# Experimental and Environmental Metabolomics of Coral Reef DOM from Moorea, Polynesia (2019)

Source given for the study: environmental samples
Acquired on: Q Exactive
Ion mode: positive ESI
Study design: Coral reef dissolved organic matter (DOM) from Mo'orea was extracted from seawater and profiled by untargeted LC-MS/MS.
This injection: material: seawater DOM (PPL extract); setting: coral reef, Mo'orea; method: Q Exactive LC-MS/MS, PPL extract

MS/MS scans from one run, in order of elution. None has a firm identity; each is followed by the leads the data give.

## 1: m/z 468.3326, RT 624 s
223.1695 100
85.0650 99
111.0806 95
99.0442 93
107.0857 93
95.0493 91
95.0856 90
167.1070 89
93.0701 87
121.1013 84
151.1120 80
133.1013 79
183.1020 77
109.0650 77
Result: Tentative composition C26H46NO6+.
Fragment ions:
  223.1695 C14H23O2+
  183.1020 C10H15O3+
  151.1120 C10H15O+
  111.0806 C7H11O+
  109.0650 C7H9O+
  107.0857 C8H11+
  99.0442 C5H7O2+
  95.0856 C7H11+
  95.0493 C6H7O+
  93.0701 C7H9+
  85.0650 C5H9O+

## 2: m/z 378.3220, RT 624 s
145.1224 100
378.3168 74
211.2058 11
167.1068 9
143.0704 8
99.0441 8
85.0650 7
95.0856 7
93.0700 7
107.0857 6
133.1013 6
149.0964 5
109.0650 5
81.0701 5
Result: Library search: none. Candidate ion formulas, none certain: C20H44NO5+, score 0.77. Assuming C20H44NO5+: main product ions: 145.1224 C8H17O2+, 143.0704 C7H11O3+, 109.0650 C7H9O+, 107.0857 C8H11+, 99.0441 C5H7O2+, 95.0856 C7H11+, 93.0700 C7H9+, 85.0650 C5H9O+, 81.0701 C6H9+.

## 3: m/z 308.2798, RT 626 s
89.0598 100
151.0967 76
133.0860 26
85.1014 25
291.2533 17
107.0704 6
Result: [M+NH4]+ of C16H34O4; a weak lead is 2-[2-(2-decoxyethoxy)ethoxy]ethanol, CCCCCCCCCCOCCOCCOCCO or something close to it. Likely class: Organooxygen compounds.
Chance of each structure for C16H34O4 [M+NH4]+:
  2-[2-(2-decoxyethoxy)ethoxy]ethanol, CCCCCCCCCCOCCOCCOCCO: 0.56
  2-[2-[2-(8-methylnonoxy)ethoxy]ethoxy]ethanol, CC(C)CCCCCCCOCCOCCOCCO: 0.11
  something else: 0.33
Fragment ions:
  291.2533 C16H35O4+
  151.0967 C6H15O4+
  107.0704 C4H11O3+
  85.1014 C6H13+

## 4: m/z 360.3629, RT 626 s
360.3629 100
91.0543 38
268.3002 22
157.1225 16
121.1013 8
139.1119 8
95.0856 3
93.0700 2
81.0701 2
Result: Likely Cetalkonium, CCCCCCCCCCCCCCCC[N+](C)(C)Cc1ccccc1 or a close isomer (C25H46N, [M]+). Likely class: Benzene and substituted derivatives.
Chance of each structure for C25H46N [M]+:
  Cetalkonium, CCCCCCCCCCCCCCCC[N+](C)(C)Cc1ccccc1: 0.13
  something else: 0.87
Fragment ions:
  360.3629 precursor
  268.3002 C18H38N+
  95.0856 C7H11+
  93.0700 C7H9+
  91.0543 C7H7+
  81.0701 C6H9+

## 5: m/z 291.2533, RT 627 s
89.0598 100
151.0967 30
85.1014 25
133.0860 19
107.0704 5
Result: [M+H]+ of C16H34O4; a weak lead is 2-[2-(2-decoxyethoxy)ethoxy]ethanol, CCCCCCCCCCOCCOCCOCCO or something close to it. Likely class: Organooxygen compounds.
Chance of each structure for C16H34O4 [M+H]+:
  2-[2-(2-decoxyethoxy)ethoxy]ethanol, CCCCCCCCCCOCCOCCOCCO: 0.55
  2-[2-[2-(8-methylnonoxy)ethoxy]ethoxy]ethanol, CC(C)CCCCCCCOCCOCCOCCO: 0.07
  2-[2-[2-(3-methylnonoxy)ethoxy]ethoxy]ethanol, CCCCCCC(C)CCOCCOCCOCCO: 0.03
  2-[2-[2-(7-methylnonoxy)ethoxy]ethoxy]ethanol, CCC(C)CCCCCCOCCOCCOCCO: 0.03
  something else: 0.32
Fragment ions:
  151.0967 C6H15O4+
  107.0704 C4H11O3+
  85.1014 C6H13+

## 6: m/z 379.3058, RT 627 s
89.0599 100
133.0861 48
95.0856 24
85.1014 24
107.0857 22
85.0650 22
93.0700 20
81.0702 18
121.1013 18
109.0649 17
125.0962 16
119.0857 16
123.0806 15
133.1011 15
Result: C20H43O6+; most likely C20H42O6 as [M+H]+. No structure assigned. A better scan would help confirm this.
Fragment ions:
  119.0857 C9H11+
  109.0649 C7H9O+
  107.0857 C8H11+
  95.0856 C7H11+
  93.0700 C7H9+
  89.0599 C4H9O2+
  85.1014 C6H13+
  85.0650 C5H9O+
  81.0702 C6H9+

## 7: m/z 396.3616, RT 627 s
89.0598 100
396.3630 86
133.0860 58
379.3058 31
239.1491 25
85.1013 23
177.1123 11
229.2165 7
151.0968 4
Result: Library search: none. No formula scored well. Fragments with one fitting formula: 89.0598 C4H9O2+, 85.1013 C6H13+.

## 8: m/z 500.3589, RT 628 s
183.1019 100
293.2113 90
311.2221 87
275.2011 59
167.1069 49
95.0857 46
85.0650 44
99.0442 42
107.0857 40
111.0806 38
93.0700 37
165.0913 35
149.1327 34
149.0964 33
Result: C27H50NO7+; most likely C27H46O7 as [M+NH4]+. No structure assigned.
Fragment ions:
  311.2221 C18H31O4+
  293.2113 C18H29O3+
  183.1019 C10H15O3+
  149.1327 C11H17+
  111.0806 C7H11O+
  107.0857 C8H11+
  99.0442 C5H7O2+
  95.0857 C7H11+
  93.0700 C7H9+
  85.0650 C5H9O+

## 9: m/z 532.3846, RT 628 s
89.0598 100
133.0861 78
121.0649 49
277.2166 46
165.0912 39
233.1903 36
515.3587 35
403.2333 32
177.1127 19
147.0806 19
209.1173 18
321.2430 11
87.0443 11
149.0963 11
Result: [M+NH4]+ of C28H50O8, probably CC(C)(C)CC(C)(C)c1ccc(OCCOCCOCCOCCOCCOCCOCCO)cc1. Likely class: Benzene and substituted derivatives.
Chance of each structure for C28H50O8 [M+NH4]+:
  CC(C)(C)CC(C)(C)c1ccc(OCCOCCOCCOCCOCCOCCOCCO)cc1: 0.72
  something else: 0.28
Fragment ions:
  515.3587 C28H51O8+
  403.2333 C20H35O8+
  277.2166 C18H29O2+
  233.1903 C16H25O+
  209.1173 C12H17O3+
  147.0806 C10H11O+
  87.0443 C4H7O2+

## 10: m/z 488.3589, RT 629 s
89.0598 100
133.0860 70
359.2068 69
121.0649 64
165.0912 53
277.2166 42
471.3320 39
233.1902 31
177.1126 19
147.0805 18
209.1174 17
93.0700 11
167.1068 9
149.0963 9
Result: Tentatively CC(C)(C)CC(C)(C)c1ccc(OCCOCCOCCOCCOCCOCCO)cc1 (C26H46O7, [M+NH4]+). Likely class: Benzene and substituted derivatives.
Chance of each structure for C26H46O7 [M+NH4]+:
  CC(C)(C)CC(C)(C)c1ccc(OCCOCCOCCOCCOCCOCCO)cc1: 0.52
  something else: 0.48
Fragment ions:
  471.3320 C26H47O7+
  359.2068 C18H31O7+
  233.1902 C16H25O+
  209.1174 C12H17O3+
  147.0805 C10H11O+
  93.0700 C7H9+

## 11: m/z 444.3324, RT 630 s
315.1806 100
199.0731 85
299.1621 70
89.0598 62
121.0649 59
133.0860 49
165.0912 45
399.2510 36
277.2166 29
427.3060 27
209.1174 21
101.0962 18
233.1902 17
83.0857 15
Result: [M+NH4]+ of C24H42O6; a weak lead is CC(C)(C)CC(C)(C)c1ccc(OCCOCCOCCOCCOCCO)cc1 or something close to it. Likely class: Benzene and substituted derivatives.
Chance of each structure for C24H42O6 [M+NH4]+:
  CC(C)(C)CC(C)(C)c1ccc(OCCOCCOCCOCCOCCO)cc1: 0.35
  something else: 0.65
Fragment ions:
  427.3060 C24H43O6+
  315.1806 C16H27O6+
  233.1902 C16H25O+
  209.1174 C12H17O3+
  101.0962 C6H13O+
  83.0857 C6H11+

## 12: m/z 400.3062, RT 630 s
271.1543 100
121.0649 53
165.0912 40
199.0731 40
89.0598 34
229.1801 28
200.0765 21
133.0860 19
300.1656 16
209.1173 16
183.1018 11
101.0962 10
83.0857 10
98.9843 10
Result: [M+NH4]+ of C22H38O5; a weak lead is Triton X-45(n=4), CC(C)(C)CC(C)(C)c1ccc(OCCOCCOCCOCCO)cc1 or something close to it.
Chance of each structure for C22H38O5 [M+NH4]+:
  Triton X-45(n=4), CC(C)(C)CC(C)(C)c1ccc(OCCOCCOCCOCCO)cc1: 0.35
  something else: 0.65
Fragment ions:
  271.1543 C14H23O5+
  229.1801 C13H25O3+
  209.1173 C12H17O3+
  183.1018 C10H15O3+
  101.0962 C6H13O+
  83.0857 C6H11+

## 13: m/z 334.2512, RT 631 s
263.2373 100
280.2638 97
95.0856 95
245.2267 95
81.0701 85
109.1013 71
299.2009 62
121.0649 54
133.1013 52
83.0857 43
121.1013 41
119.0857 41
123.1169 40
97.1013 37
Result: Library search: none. No formula scored well. Fragments with one fitting formula: 123.1169 C9H15+, 119.0857 C9H11+, 109.1013 C8H13+, 97.1013 C7H13+, 95.0856 C7H11+, 83.0857 C6H11+, 81.0701 C6H9+.

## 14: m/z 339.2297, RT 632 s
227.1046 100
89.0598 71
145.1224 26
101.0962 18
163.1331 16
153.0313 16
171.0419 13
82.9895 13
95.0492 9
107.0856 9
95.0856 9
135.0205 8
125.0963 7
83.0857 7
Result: Tentative composition C16H36O5P+. Likely class: Organooxygen compounds.
Fragment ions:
  227.1046 C8H20O5P+
  171.0419 C4H12O5P+
  153.0313 C4H10O4P+
  145.1224 C8H17O2+
  135.0205 C4H8O3P+
  107.0856 C8H11+
  101.0962 C6H13O+
  95.0856 C7H11+
  95.0492 C6H7O+
  89.0598 C4H9O2+
  83.0857 C6H11+
  82.9895 H4O3P+

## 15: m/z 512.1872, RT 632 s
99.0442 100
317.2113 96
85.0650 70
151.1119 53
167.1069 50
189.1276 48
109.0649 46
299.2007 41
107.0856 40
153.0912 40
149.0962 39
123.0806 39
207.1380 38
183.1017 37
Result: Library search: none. No formula scored well. Fragments with one fitting formula: 151.1119 C10H15O+, 109.0649 C7H9O+, 107.0856 C8H11+, 99.0442 C5H7O2+, 85.0650 C5H9O+.

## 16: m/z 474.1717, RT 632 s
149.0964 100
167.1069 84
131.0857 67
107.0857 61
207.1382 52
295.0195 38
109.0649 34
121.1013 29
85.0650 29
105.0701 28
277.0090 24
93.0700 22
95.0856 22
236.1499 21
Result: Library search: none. Candidate ion formulas, none certain: C19H28N3O11+, score 0.52. If right, neutral C19H27N3O11, [M+H]+. Assuming C19H28N3O11+: fragment formulas: 236.1499 C10H22NO5+, 207.1382 C13H19O2+, 131.0857 C10H11+, 109.0649 C7H9O+, 107.0857 C8H11+, 105.0701 C8H9+, 95.0856 C7H11+, 93.0700 C7H9+, 85.0650 C5H9O+.

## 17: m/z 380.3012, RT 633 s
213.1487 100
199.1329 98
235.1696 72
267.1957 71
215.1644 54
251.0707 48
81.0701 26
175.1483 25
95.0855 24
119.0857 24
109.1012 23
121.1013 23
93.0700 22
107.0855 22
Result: C19H42NO6+; most likely C19H38O6 as [M+NH4]+. No structure assigned. A better scan would help confirm this.
Fragment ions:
  267.1957 C16H27O3+
  199.1329 C11H19O3+
  175.1483 C13H19+
  119.0857 C9H11+
  109.1012 C8H13+
  107.0855 C8H11+
  95.0855 C7H11+
  93.0700 C7H9+
  81.0701 C6H9+

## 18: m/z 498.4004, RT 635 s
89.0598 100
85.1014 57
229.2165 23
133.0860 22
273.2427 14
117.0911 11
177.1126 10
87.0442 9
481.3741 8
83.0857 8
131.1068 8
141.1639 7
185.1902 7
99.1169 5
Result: [M+NH4]+ of C25H52O8; a weak lead is CCCCCCCCCCCOCCOCCOCCOCCOCCOCCOCCO or something close to it. Likely class: Organooxygen compounds.
Fragment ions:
  481.3741 C25H53O8+
  273.2427 C16H33O3+
  229.2165 C14H29O2+
  185.1902 C12H25O+
  177.1126 C8H17O4+
  141.1639 C10H21+
  131.1068 C7H15O2+
  117.0911 C6H13O2+
  99.1169 C7H15+
  89.0598 C4H9O2+
  87.0442 C4H7O2+
  85.1014 C6H13+
  83.0857 C6H11+

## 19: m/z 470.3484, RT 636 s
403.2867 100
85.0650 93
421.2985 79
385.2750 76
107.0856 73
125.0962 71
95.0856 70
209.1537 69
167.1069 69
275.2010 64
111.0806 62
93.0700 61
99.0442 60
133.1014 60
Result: C26H48NO6+; most likely C26H44O6 as [M+NH4]+. No structure assigned.
Fragment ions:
  385.2750 C25H37O3+
  209.1537 C13H21O2+
  111.0806 C7H11O+
  107.0856 C8H11+
  99.0442 C5H7O2+
  95.0856 C7H11+
  93.0700 C7H9+
  85.0650 C5H9O+

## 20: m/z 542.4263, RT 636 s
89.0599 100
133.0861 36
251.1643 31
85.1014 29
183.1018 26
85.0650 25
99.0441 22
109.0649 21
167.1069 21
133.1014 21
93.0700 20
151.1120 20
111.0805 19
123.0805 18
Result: C27H60NO9+; most likely C27H56O9 as [M+NH4]+. No structure assigned. Likely class: Organooxygen compounds. A better scan would help confirm this.
Chance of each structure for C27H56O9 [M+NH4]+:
  CCCCCCCCCCCOCCOCCOCCOCCOCCOCCOCCOCCO: 0.46
  something else: 0.54
Fragment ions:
  251.1643 C15H23O3+
  183.1018 C10H15O3+
  151.1120 C10H15O+
  111.0805 C7H11O+
  109.0649 C7H9O+
  99.0441 C5H7O2+
  93.0700 C7H9+
  89.0599 C4H9O2+
  85.1014 C6H13+
  85.0650 C5H9O+

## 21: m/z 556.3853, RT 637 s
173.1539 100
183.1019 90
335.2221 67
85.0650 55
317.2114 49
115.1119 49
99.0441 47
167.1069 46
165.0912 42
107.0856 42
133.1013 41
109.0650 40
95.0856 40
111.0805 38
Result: Tentative composition C30H54NO8+.
Fragment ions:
  335.2221 C20H31O4+
  183.1019 C10H15O3+
  173.1539 C10H21O2+
  115.1119 C7H15O+
  111.0805 C7H11O+
  109.0650 C7H9O+
  107.0856 C8H11+
  99.0441 C5H7O2+
  95.0856 C7H11+
  85.0650 C5H9O+

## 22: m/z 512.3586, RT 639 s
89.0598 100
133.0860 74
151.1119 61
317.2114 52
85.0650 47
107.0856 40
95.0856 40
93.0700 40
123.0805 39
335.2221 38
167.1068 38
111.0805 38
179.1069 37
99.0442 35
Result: C28H50NO7+; most likely C28H46O7 as [M+NH4]+. No structure assigned.
Fragment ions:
  335.2221 C20H31O4+
  179.1069 C11H15O2+
  151.1119 C10H15O+
  111.0805 C7H11O+
  107.0856 C8H11+
  99.0442 C5H7O2+
  95.0856 C7H11+
  93.0700 C7H9+
  85.0650 C5H9O+

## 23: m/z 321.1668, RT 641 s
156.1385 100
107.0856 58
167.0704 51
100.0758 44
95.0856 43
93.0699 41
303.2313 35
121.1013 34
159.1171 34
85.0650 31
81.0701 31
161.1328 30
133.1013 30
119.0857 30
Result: Tentative composition C16H26NaO5+. This ion alone may not settle the call.
Fragment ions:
  167.0704 C9H11O3+
  161.1328 C12H17+
  159.1171 C12H15+
  119.0857 C9H11+
  107.0856 C8H11+
  95.0856 C7H11+
  93.0699 C7H9+
  85.0650 C5H9O+
  81.0701 C6H9+

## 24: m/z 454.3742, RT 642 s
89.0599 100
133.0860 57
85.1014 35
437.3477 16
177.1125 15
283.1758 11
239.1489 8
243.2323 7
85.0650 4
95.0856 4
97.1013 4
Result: [M+NH4]+ of C23H48O7; a weak lead is CCCCCCCCCCCOCCOCCOCCOCCOCCOCCO or something close to it. Likely class: Organooxygen compounds.
Chance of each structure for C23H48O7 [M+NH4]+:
  CCCCCCCCCCCOCCOCCOCCOCCOCCOCCO: 0.65
  something else: 0.35
Fragment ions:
  437.3477 C23H49O7+
  283.1758 C12H27O7+
  243.2323 C15H31O2+
  239.1489 C10H23O6+
  177.1125 C8H17O4+
  97.1013 C7H13+
  95.0856 C7H11+
  89.0599 C4H9O2+
  85.1014 C6H13+
  85.0650 C5H9O+

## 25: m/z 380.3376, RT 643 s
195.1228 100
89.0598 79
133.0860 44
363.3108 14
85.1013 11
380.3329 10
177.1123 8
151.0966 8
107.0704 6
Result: [M+NH4]+ of C20H42O5; a weak lead is 3,6,9,12-Tetraoxatetracosan-1-ol, CCCCCCCCCCCCOCCOCCOCCOCCO or something close to it. Likely class: Organooxygen compounds.
Chance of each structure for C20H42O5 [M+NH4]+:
  3,6,9,12-Tetraoxatetracosan-1-ol, CCCCCCCCCCCCOCCOCCOCCOCCO: 0.69
  2-[2-[2-(2-dodecan-2-yloxyethoxy)ethoxy]ethoxy]ethanol, CCCCCCCCCCC(C)OCCOCCOCCOCCO: 0.09
  2-[2-[2-(2-dodecan-3-yloxyethoxy)ethoxy]ethoxy]ethanol, CCCCCCCCCC(CC)OCCOCCOCCOCCO: 0.06
  something else: 0.16
Fragment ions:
  380.3329 precursor
  363.3108 C20H43O5+
  195.1228 C8H19O5+
  151.0966 C6H15O4+
  107.0704 C4H11O3+
  85.1013 C6H13+

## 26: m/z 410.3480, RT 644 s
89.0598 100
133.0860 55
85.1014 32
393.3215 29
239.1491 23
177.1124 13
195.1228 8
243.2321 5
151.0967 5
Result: [M+NH4]+ of C21H44O6; a weak lead is 2-[2-[2-[2-(2-undecoxyethoxy)ethoxy]ethoxy]ethoxy]ethanol, CCCCCCCCCCCOCCOCCOCCOCCOCCO or something close to it. Likely class: Organooxygen compounds.
Chance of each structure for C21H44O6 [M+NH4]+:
  2-[2-[2-[2-(2-undecoxyethoxy)ethoxy]ethoxy]ethoxy]ethanol, CCCCCCCCCCCOCCOCCOCCOCCOCCO: 0.65
  CC(C)CCCCCCCCOCCOCCOCCOCCOCCO: 0.05
  something else: 0.30
Fragment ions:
  393.3215 C21H45O6+
  239.1491 C10H23O6+
  195.1228 C8H19O5+
  151.0967 C6H15O4+
  85.1014 C6H13+

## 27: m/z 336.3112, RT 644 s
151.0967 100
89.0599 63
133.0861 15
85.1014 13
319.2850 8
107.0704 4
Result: Likely Triethylene Glycol Monododecyl Ether, CCCCCCCCCCCCOCCOCCOCCO or a close isomer (C18H38O4, [M+NH4]+). Likely class: Organooxygen compounds.
Chance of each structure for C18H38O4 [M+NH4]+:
  Triethylene Glycol Monododecyl Ether, CCCCCCCCCCCCOCCOCCOCCO: 0.72
  2-[2-[2-(10-methylundecoxy)ethoxy]ethoxy]ethanol, CC(C)CCCCCCCCCOCCOCCOCCO: 0.06
  2-[2-[2-(3-methylundecoxy)ethoxy]ethoxy]ethanol, CCCCCCCCC(C)CCOCCOCCOCCO: 0.05
  2-[2-[2-(9-methylundecoxy)ethoxy]ethoxy]ethanol, CCC(C)CCCCCCCCOCCOCCOCCO: 0.04
  2-[2-[2-(5-methylundecoxy)ethoxy]ethoxy]ethanol, CCCCCCC(C)CCCCOCCOCCOCCO: 0.03
  something else: 0.10
Fragment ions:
  319.2850 C18H39O4+
  151.0967 C6H15O4+
  107.0704 C4H11O3+
  85.1014 C6H13+

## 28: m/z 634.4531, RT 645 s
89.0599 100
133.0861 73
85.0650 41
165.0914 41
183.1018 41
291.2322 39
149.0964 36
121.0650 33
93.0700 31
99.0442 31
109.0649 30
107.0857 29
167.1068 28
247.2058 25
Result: [M+NH4]+ of C33H60O10, probably Nonoxynol-9, CCCCCCCCCc1ccc(OCCOCCOCCOCCOCCOCCOCCOCCOCCO)cc1.
Chance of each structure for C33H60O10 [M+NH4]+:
  Nonoxynol-9, CCCCCCCCCc1ccc(OCCOCCOCCOCCOCCOCCOCCOCCOCCO)cc1: 0.77
  CCCCCCCCCc1ccccc1OCCOCCOCCOCCOCCOCCOCCOCCOCCO: 0.03
  something else: 0.20
Fragment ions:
  291.2322 C19H31O2+
  247.2058 C17H27O+
  183.1018 C10H15O3+
  109.0649 C7H9O+
  107.0857 C8H11+
  99.0442 C5H7O2+
  93.0700 C7H9+
  89.0599 C4H9O2+
  85.0650 C5H9O+

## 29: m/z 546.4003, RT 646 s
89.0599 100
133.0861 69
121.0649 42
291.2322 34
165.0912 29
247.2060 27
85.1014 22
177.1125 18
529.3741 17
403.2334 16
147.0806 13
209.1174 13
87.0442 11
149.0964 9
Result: [M+NH4]+ of C29H52O8; a weak lead is CCCCCCCCCc1ccc(OCCOCCOCCOCCOCCOCCOCCO)cc1 or something close to it. Likely class: Benzene and substituted derivatives.
Chance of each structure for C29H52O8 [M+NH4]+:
  CCCCCCCCCc1ccc(OCCOCCOCCOCCOCCOCCOCCO)cc1: 0.22
  CCCCCCC(C)(C)c1ccc(OCCOCCOCCOCCOCCOCCOCCO)cc1: 0.18
  something else: 0.60
Fragment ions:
  529.3741 C29H53O8+
  403.2334 C20H35O8+
  291.2322 C19H31O2+
  247.2060 C17H27O+
  209.1174 C12H17O3+
  147.0806 C10H11O+
  87.0442 C4H7O2+
  85.1014 C6H13+
